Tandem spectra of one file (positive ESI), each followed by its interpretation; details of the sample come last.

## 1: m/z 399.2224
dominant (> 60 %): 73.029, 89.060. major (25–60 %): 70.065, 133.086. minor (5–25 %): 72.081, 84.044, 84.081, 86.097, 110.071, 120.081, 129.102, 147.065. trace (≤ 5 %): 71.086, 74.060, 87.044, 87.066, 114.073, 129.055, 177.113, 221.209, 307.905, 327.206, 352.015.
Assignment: Small ions: 133.086 C6H13O3+, 129.102 C6H13N2O+, 120.081 C8H10N+, 110.071 C5H8N3+, 89.060 C4H9O2+, 86.097 C5H12N+, 84.081 C5H10N+, 84.044 C4H6NO+, 73.029 C3H5O2+, 72.081 C4H10N+, 70.065 C4H8N+. Retention time: 84 s.

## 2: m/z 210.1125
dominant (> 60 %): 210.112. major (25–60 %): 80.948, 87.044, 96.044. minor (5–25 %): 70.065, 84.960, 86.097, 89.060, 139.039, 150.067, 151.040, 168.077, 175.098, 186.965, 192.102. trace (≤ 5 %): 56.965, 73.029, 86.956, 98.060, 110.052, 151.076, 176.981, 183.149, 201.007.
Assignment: Best ion formula, uncertain: C11H16NO3+. Estimated probability 0.80. Retention time: 86 s.
Fragment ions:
  70.065 C4H8N+
  73.029 C3H5O2+
  86.097 C5H12N+
  87.044 C4H7O2+
  96.044 C5H6NO+
  98.060 C5H8NO+
  139.039 C7H7O3+ (C4H9N lost)
  150.067 C9H10O2+•
  151.040 C8H7O3+ (C3H9N lost)
  151.076 C9H11O2+ (C2H5NO lost)
  192.102 C11H14NO2+ (H2O lost)
  210.112 C11H16NO3+ (precursor)

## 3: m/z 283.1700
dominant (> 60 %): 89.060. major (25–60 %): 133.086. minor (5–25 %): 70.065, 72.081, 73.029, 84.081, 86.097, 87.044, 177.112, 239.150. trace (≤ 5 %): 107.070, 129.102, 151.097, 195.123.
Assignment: Small ions: 133.086 C6H13O3+, 89.060 C4H9O2+, 87.044 C4H7O2+, 86.097 C5H12N+, 84.081 C5H10N+, 73.029 C3H5O2+, 72.081 C4H10N+, 70.065 C4H8N+. Retention time: 87 s.

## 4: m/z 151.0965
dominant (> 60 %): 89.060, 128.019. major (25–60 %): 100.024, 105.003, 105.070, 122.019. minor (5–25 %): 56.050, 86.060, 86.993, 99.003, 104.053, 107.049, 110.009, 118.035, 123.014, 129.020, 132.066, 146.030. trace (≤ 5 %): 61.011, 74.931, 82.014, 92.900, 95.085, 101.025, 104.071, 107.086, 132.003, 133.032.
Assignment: C6H15O4+; most likely C6H14O4 as [M+H]+. No structure assigned. Some main peaks are unassigned, so the spectrum may be mixed. Retention time: 87 s.

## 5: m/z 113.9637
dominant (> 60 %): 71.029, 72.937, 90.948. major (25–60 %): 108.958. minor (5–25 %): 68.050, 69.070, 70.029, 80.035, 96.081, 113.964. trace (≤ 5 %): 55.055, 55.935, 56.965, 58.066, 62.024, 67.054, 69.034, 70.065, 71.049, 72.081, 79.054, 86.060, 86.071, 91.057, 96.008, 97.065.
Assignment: Likely iron adduct ion: FeC2H4NO+. Estimated probability 0.97. Retention time: 88 s.

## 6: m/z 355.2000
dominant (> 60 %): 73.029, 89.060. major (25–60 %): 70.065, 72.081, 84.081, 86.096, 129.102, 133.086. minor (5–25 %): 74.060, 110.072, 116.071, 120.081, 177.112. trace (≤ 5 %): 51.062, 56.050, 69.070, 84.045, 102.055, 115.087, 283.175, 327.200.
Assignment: Small ions: 133.086 C6H13O3+, 120.081 C8H10N+, 116.071 C5H10NO2+, 89.060 C4H9O2+, 86.096 C5H12N+, 84.081 C5H10N+, 74.060 C3H8NO+, 73.029 C3H5O2+, 72.081 C4H10N+, 70.065 C4H8N+. Retention time: 89 s.

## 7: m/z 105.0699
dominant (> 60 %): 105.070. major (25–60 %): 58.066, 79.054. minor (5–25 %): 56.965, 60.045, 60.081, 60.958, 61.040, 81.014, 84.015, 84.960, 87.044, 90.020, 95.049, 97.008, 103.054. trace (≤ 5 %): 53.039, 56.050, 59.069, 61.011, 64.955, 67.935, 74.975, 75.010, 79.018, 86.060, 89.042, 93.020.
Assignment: Best ion formula, uncertain: C8H9+. May be an in-source fragment. Retention time: 90 s.

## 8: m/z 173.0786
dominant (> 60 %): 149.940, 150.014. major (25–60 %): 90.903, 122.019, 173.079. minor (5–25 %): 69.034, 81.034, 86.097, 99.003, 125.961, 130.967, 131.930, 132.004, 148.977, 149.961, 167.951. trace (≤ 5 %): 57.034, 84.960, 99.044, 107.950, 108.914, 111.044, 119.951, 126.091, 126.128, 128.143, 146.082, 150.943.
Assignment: No annotation. Retention time: 90 s.

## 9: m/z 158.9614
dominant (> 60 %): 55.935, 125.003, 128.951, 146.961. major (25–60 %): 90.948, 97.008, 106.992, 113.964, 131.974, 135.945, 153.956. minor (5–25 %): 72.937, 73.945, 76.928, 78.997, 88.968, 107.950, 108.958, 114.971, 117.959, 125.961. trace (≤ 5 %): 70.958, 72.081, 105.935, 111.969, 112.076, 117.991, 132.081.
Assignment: Likely inorganic or metal-containing ion. Estimated probability 0.80. Retention time: 91 s.

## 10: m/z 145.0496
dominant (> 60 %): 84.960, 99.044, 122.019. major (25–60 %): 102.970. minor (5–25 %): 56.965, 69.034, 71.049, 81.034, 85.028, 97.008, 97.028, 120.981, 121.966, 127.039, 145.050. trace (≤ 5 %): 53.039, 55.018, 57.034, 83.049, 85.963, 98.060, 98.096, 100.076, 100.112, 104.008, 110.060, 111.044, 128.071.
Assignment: Best ion formula, uncertain: C6H9O4+. Some main peaks are unassigned, so the spectrum may be mixed. Retention time: 92 s.

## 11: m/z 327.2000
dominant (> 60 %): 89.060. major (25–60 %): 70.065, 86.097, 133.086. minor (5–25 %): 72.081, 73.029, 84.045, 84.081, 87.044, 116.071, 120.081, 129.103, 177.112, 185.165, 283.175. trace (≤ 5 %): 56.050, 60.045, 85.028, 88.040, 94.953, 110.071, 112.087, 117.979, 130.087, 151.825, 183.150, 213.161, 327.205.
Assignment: Small ions: 133.086 C6H13O3+, 129.103 C6H13N2O+, 120.081 C8H10N+, 116.071 C5H10NO2+, 89.060 C4H9O2+, 87.044 C4H7O2+, 86.097 C5H12N+, 84.081 C5H10N+, 84.045 C4H6NO+, 73.029 C3H5O2+, 72.081 C4H10N+, 70.065 C4H8N+. Retention time: 92 s.

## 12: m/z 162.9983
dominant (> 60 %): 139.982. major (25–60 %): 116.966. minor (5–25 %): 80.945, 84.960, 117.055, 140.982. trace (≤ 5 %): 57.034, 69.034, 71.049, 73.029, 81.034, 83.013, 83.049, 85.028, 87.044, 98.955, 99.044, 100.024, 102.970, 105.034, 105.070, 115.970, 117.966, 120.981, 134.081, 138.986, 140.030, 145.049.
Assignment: Likely inorganic or metal-containing ion. A better scan would help confirm this. Estimated probability 0.78. Retention time: 93 s.

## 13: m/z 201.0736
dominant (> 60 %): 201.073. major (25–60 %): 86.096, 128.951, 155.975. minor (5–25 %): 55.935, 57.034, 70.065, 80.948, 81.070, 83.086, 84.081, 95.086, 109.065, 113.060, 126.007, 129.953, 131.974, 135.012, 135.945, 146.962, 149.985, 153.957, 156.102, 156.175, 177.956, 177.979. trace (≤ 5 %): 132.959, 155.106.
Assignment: Likely inorganic or metal-containing ion. A better scan would help confirm this. Estimated probability 0.78. Retention time: 95 s.

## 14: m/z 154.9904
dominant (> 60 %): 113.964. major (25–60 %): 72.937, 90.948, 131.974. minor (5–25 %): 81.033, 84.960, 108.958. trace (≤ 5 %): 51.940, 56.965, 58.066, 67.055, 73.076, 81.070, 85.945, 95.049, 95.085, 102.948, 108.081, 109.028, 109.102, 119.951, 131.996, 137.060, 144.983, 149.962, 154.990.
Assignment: Likely inorganic or metal-containing ion. Estimated probability 0.80. Retention time: 96 s.

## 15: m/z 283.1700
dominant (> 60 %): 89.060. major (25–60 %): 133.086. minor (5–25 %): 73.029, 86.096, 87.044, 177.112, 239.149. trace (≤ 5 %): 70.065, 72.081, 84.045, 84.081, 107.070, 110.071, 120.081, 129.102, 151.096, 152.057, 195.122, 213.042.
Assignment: Small ions: 133.086 C6H13O3+, 89.060 C4H9O2+, 87.044 C4H7O2+, 86.096 C5H12N+, 73.029 C3H5O2+. Retention time: 98 s.

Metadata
Source given for the study: environmental samples
MS platform: Q Exactive
Preparation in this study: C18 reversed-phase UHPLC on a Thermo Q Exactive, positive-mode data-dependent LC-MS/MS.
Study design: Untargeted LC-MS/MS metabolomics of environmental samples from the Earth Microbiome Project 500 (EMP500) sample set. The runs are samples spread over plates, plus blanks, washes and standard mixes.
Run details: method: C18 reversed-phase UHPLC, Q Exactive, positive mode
Title: EMP 500 Metabolomics
